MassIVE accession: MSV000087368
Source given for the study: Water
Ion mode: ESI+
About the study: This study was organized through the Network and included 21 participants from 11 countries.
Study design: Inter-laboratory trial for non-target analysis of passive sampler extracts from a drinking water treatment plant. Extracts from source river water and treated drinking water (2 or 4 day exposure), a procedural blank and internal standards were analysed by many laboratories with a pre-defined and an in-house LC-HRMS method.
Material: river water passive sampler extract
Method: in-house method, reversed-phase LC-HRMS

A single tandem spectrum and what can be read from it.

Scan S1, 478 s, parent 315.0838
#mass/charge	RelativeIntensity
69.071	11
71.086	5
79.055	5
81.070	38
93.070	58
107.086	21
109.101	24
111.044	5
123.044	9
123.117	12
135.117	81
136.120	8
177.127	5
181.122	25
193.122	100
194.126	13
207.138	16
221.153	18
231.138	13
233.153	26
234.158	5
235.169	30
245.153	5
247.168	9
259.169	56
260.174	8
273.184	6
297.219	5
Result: The ion is C12H20KO7+. This ion alone may not settle the call.
